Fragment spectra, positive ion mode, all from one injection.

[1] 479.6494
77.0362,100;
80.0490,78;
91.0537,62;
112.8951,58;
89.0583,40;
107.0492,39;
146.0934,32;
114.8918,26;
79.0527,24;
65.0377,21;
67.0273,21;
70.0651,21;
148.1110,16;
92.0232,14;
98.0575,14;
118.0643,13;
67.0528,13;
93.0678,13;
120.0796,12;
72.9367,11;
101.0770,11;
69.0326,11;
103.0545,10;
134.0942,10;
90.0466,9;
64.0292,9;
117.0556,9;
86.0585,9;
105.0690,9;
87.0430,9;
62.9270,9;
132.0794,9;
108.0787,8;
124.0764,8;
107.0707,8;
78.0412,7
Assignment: Fragments with one fitting formula: 107.0707 C4H11O3+, 107.0492 C7H7O+, 103.0545 C8H7+, 70.0651 C4H8N+. Retention time: 2.5 min.

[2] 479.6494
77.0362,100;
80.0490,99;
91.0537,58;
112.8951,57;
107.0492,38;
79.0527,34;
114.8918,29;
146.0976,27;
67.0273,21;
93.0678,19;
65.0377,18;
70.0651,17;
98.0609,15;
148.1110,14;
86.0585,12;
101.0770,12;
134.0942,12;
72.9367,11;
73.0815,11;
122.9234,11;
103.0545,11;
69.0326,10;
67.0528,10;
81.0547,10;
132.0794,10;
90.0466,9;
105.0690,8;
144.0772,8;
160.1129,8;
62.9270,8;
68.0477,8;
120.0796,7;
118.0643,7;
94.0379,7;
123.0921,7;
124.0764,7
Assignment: Fragments with one fitting formula: 144.0772 C5H10N3O2+, 123.0921 C7H11N2+, 107.0492 C7H7O+, 103.0545 C8H7+, 70.0651 C4H8N+. Retention time: 2.4 min.

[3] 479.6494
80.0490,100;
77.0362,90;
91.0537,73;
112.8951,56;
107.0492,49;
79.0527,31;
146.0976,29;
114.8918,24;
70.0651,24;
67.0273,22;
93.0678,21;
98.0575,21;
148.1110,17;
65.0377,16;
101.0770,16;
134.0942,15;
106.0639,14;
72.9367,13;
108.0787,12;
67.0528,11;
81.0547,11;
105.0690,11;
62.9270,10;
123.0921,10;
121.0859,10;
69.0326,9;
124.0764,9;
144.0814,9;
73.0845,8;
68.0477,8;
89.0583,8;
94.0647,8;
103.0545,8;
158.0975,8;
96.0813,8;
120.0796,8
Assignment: Fragments with one fitting formula: 123.0921 C7H11N2+, 121.0859 C5H13O3+, 107.0492 C7H7O+, 103.0545 C8H7+, 96.0813 C6H10N+, 94.0647 C6H8N+, 70.0651 C4H8N+. Retention time: 2.4 min.

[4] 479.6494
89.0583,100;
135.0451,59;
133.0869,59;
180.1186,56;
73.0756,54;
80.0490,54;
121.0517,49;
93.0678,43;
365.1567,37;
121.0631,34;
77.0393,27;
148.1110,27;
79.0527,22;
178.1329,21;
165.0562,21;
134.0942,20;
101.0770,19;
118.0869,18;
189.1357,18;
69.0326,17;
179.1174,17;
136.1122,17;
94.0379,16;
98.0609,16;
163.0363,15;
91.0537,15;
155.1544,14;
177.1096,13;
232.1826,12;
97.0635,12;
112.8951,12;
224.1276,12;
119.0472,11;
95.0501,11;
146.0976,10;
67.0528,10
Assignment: Fragments with one fitting formula: 155.1544 C9H19N2+, 136.1122 C9H14N+. Retention time: 2.5 min.

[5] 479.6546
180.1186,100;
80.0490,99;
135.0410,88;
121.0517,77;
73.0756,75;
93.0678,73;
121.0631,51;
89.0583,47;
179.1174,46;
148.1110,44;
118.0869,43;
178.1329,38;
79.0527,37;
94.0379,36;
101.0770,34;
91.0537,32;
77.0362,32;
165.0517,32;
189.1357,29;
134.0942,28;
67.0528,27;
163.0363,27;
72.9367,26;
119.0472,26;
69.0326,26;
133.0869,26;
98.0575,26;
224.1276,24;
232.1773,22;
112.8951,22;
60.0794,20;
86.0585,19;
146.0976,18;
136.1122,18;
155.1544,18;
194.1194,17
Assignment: Fragments with one fitting formula: 155.1544 C9H19N2+, 136.1122 C9H14N+. Retention time: 2.4 min.

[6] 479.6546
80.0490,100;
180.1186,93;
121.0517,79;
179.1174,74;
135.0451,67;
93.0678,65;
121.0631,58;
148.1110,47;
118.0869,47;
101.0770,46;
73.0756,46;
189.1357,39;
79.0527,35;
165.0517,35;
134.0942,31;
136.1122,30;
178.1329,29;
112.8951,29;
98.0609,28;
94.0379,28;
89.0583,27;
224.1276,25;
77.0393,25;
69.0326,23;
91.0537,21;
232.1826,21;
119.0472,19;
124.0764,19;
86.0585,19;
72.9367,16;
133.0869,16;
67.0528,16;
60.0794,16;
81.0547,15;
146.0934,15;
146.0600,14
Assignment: Fragments with one fitting formula: 136.1122 C9H14N+. Retention time: 2.4 min.

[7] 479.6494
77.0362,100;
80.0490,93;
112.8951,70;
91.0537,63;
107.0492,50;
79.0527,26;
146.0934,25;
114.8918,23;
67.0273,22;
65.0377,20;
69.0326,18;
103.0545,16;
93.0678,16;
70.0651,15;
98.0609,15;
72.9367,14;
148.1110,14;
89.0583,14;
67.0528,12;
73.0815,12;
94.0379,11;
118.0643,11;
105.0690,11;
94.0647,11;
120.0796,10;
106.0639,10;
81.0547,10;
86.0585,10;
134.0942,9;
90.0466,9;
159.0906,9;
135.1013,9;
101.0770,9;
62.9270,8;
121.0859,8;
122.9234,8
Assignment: Fragments with one fitting formula: 135.1013 C6H15O3+, 121.0859 C5H13O3+, 107.0492 C7H7O+, 103.0545 C8H7+, 94.0647 C6H8N+, 70.0651 C4H8N+. Retention time: 2.4 min.

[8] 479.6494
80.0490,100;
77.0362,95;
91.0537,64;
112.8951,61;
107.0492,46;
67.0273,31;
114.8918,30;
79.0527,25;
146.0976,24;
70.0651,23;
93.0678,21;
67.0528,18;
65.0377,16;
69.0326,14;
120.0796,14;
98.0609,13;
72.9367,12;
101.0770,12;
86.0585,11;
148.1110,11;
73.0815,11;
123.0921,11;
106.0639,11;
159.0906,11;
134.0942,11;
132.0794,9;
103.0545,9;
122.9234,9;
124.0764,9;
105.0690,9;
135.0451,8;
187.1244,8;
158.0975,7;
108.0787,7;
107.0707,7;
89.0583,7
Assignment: Fragments with one fitting formula: 123.0921 C7H11N2+, 107.0707 C4H11O3+, 107.0492 C7H7O+, 103.0545 C8H7+, 70.0651 C4H8N+. Retention time: 2.4 min.

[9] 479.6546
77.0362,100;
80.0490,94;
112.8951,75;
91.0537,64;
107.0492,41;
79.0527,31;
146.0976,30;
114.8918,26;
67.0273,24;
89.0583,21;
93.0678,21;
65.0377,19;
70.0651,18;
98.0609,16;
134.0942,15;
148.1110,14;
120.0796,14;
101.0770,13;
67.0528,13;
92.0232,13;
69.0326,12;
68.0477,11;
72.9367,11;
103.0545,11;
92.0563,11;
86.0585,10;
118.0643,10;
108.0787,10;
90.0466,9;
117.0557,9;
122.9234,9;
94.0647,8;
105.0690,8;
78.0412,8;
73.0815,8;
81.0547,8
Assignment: Fragments with one fitting formula: 107.0492 C7H7O+, 103.0545 C8H7+, 94.0647 C6H8N+, 70.0651 C4H8N+. Retention time: 2.5 min.

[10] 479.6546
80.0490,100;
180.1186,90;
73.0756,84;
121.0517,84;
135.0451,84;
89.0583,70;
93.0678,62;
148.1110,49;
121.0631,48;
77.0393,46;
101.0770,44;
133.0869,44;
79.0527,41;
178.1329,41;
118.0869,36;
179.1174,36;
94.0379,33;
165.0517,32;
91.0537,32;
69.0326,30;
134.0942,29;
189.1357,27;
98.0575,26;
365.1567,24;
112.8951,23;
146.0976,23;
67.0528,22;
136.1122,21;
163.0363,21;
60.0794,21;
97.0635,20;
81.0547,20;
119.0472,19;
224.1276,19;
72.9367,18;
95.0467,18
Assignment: Fragments with one fitting formula: 136.1122 C9H14N+. Retention time: 2.4 min.

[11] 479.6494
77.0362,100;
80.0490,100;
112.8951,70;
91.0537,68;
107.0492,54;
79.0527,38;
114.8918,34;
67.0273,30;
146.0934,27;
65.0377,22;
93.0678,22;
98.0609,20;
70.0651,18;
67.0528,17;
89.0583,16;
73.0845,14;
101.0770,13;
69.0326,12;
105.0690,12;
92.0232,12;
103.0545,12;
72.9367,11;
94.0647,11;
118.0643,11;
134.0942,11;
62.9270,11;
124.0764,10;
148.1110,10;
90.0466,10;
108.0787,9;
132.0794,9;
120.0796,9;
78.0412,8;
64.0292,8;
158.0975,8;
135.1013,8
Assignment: Fragments with one fitting formula: 135.1013 C6H15O3+, 107.0492 C7H7O+, 103.0545 C8H7+, 94.0647 C6H8N+, 70.0651 C4H8N+. Retention time: 2.4 min.

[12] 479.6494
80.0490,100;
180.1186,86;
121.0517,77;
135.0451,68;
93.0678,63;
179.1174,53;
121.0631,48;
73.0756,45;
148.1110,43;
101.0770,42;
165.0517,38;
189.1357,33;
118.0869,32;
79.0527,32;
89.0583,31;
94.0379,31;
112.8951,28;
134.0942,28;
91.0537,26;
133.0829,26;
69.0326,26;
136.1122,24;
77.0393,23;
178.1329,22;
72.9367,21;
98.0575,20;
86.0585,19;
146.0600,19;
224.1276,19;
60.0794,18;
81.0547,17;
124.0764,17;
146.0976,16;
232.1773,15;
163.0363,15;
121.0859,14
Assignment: Fragments with one fitting formula: 136.1122 C9H14N+, 121.0859 C5H13O3+. Retention time: 2.4 min.

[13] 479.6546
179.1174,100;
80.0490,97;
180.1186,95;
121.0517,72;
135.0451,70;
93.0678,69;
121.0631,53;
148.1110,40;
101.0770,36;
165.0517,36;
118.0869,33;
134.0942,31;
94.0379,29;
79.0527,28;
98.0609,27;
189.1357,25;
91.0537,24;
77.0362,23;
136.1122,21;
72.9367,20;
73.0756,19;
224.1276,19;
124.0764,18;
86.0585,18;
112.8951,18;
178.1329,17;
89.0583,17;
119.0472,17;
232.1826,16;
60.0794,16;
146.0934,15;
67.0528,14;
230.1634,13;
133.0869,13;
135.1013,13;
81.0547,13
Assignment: Fragments with one fitting formula: 136.1122 C9H14N+, 135.1013 C6H15O3+. Retention time: 2.4 min.

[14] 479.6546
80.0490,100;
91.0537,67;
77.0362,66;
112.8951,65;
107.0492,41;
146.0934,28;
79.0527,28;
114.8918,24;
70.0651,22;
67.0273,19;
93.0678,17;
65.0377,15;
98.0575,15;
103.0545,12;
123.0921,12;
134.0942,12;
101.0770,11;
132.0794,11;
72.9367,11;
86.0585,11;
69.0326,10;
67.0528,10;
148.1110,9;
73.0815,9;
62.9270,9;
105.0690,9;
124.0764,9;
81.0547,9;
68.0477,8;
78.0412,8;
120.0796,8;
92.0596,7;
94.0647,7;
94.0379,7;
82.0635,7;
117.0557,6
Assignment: Fragments with one fitting formula: 123.0921 C7H11N2+, 107.0492 C7H7O+, 103.0545 C8H7+, 94.0647 C6H8N+, 70.0651 C4H8N+. Retention time: 2.4 min.

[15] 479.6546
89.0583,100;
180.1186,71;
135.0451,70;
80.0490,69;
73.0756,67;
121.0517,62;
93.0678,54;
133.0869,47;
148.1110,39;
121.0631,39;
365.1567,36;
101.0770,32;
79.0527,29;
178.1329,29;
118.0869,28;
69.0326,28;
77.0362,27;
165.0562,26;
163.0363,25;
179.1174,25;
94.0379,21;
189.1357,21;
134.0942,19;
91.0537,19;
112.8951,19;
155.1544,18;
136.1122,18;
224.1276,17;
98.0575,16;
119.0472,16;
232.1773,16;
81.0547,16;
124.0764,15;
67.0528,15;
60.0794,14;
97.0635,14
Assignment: Fragments with one fitting formula: 155.1544 C9H19N2+, 136.1122 C9H14N+. Retention time: 2.5 min.

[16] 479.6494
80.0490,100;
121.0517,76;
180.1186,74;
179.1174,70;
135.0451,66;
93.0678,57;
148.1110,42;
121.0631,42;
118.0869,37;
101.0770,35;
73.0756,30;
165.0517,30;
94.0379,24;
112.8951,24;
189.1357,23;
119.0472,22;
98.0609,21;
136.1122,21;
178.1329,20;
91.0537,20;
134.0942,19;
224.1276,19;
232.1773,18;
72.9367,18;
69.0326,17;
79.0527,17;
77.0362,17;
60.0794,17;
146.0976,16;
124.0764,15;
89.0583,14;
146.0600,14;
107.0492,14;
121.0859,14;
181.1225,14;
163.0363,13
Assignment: Fragments with one fitting formula: 136.1122 C9H14N+, 121.0859 C5H13O3+, 107.0492 C7H7O+. Retention time: 2.4 min.

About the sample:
Method: in-house method, reversed-phase LC-HRMS
Run type: blank
MassIVE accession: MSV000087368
